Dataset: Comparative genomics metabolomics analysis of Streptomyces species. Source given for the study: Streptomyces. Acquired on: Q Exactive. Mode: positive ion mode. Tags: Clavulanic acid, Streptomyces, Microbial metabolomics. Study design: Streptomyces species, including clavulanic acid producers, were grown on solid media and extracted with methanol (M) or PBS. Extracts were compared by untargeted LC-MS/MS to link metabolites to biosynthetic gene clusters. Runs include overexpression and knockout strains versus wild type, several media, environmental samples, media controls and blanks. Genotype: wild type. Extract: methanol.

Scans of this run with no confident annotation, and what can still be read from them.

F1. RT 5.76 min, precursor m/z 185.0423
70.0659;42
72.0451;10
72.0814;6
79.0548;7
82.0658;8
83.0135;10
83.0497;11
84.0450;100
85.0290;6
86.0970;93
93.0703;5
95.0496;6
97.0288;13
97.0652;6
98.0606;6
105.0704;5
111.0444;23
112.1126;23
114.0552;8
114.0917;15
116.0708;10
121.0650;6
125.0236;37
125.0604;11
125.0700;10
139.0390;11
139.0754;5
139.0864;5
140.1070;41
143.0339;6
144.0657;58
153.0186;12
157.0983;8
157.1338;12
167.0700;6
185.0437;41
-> Low-mass fragments fit 143.0339 C6H7O4+, 85.0290 C4H5O2+, 83.0497 C5H7O+. No formula scored well. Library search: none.

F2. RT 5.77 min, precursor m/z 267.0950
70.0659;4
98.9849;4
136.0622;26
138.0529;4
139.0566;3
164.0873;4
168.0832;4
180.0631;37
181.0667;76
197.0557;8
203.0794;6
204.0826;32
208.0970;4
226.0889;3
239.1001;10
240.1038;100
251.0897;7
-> The ion is C10H16N2NaO5+. Another ion of the same compound would help confirm this. Much of the strong signal is not assigned to this ion.

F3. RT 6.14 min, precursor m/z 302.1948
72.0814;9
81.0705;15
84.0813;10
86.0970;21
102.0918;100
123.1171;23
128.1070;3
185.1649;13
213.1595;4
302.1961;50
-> C15H28NO5+; most likely C15H27NO5 as [M+H]+. No structure assigned. (p = 0.70).
Chance of each structure for C15H27NO5 [M+H]+: 0.18 CC1(C)CC(OC(=O)CCC(=O)O)CC(C)(C)N1CCO; 0.05 CCON1C(C)(C)CC(OC(=O)CCC(=O)O)CC1(C)C; 0.77 none of these
Annotated peaks: 72.0814: C4H10N+; 81.0705: C6H9+; 84.0813: C5H10N+; 86.0970: C5H12N+; 102.0918: C5H12NO+; 123.1171: C9H15+; 302.1961: precursor

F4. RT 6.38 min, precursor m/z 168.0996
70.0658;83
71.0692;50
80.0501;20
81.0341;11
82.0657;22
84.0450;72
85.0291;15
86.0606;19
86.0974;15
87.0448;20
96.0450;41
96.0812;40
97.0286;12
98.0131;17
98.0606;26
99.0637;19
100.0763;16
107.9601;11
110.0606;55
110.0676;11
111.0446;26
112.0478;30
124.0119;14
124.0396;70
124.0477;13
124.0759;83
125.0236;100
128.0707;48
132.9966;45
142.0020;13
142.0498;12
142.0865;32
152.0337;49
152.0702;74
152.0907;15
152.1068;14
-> The ion is C7H15NNaO2+. Another ion of the same compound would help confirm this.

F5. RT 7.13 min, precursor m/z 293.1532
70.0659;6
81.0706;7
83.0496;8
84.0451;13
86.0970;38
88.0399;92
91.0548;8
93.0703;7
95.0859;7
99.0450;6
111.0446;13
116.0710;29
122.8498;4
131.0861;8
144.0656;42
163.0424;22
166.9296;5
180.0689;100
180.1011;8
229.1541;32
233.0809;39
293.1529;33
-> C12H25N2O4S+; most likely C12H24N2O4S as [M+H]+. No structure assigned. Likely class: Carboxylic acids and derivatives. (p = 0.88).
Annotated peaks: 70.0659: C4H8N+; 81.0706: C6H9+; 83.0496: C5H7O+; 84.0451: C4H6NO+; 86.0970: C5H12N+; 88.0399: C3H6NO2+; 91.0548: C7H7+; 93.0703: C7H9+; 95.0859: C7H11+; 99.0450: C5H7O2+; 111.0446: C6H7O2+; 116.0710: C5H10NO2+; 131.0861: C10H11+; 144.0656: C6H10NO3+; 163.0424: C6H11O3S+; 180.0689: C6H14NO3S+; 293.1529: precursor

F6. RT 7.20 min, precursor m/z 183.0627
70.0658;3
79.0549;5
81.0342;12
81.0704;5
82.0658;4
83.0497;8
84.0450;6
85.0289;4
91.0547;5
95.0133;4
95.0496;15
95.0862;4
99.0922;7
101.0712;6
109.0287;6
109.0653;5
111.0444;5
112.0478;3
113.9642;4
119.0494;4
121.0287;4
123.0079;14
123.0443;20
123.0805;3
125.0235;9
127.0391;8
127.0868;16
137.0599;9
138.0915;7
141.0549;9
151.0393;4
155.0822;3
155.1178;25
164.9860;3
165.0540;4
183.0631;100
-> Low-mass fragments fit 141.0549 C7H9O3+, 127.0391 C6H7O3+, 125.0235 C6H5O3+, 111.0444 C6H7O2+, 109.0287 C6H5O2+, 101.0712 C4H9N2O+, 85.0289 C4H5O2+, 83.0497 C5H7O+, 81.0704 C6H9+. No formula scored well. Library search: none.

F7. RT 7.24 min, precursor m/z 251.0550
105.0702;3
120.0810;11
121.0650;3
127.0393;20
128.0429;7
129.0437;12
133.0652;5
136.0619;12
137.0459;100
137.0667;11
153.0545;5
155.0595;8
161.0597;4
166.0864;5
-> Low-mass fragments fit 137.0459 C5H5N4O+, 136.0619 C5H6N5+, 127.0393 C6H7O3+. No formula scored well. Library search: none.

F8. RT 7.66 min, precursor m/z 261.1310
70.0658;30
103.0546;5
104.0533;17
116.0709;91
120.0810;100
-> Low-mass fragments fit 120.0810 C8H10N+, 116.0709 C5H10NO2+. Often a marker: 120.0810 (phenylalanine immonium); isomers are possible. No formula scored well. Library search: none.
